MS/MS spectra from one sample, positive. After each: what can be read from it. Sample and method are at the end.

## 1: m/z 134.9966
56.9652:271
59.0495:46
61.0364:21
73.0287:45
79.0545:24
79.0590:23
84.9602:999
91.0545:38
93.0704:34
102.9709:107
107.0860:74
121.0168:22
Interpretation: Likely inorganic or metal-containing ion. The spectrum may be mixed. RT 13.4 min. Energy setting: 35.

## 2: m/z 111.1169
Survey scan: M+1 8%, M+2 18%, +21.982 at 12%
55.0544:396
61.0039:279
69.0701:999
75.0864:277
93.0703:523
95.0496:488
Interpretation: The ion is C8H15+. A better scan would help confirm this. RT 13.4 min. Energy setting: 35.

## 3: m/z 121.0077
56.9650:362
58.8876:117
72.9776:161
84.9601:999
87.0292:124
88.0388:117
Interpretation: Likely calcium adduct ion: CaC4H5N2+. A better scan would help confirm this. The spectrum may be mixed. RT 13.4 min. Energy setting: 35.

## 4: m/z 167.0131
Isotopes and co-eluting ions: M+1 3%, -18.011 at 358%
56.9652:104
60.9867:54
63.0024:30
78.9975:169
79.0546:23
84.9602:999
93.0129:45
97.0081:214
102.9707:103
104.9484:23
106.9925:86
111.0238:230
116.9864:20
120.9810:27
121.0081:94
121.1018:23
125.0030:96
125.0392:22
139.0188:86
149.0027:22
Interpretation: Likely calcium adduct ion: CaC5H7N2O2+. RT 13.4 min. Energy setting: 35.

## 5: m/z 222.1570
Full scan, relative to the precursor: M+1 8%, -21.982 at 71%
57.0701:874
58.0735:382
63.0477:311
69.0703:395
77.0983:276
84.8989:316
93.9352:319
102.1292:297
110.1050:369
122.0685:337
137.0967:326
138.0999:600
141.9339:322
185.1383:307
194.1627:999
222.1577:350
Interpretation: The ion is C14H21O2+. The selected precursor is its M+1 isotope peak. RT 13.4 min. Energy setting: 35.

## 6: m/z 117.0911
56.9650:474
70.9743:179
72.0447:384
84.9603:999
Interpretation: Likely formula C6H12O2 ([M+H]+, ion C6H13O2+). Some main peaks are unassigned, so the spectrum may be mixed. The spectrum may be mixed. RT 13.4 min. Energy setting: 35.

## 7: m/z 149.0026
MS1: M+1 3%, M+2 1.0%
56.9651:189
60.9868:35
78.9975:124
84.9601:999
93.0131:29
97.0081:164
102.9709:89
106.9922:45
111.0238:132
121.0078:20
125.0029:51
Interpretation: Likely calcium adduct ion: CaC5H5N2O+. RT 13.4 min. Energy setting: 35.

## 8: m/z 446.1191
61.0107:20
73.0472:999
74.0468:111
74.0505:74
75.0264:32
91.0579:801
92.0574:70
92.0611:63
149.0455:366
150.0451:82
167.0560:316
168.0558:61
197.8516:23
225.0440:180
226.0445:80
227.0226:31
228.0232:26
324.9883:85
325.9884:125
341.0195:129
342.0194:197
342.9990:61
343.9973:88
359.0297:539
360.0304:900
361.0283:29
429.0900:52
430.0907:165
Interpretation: Likely siloxane background ion. RT 13.4 min. Energy setting: 35.

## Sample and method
Organism or sample type: Vibrio cholerae
Acquired on: Thermo Fusion Orbitrap
This injection: method: rp pos; material: bacterial cells; strain: N16961 background; sample source: Bacterial origin; factor: mutanat
Data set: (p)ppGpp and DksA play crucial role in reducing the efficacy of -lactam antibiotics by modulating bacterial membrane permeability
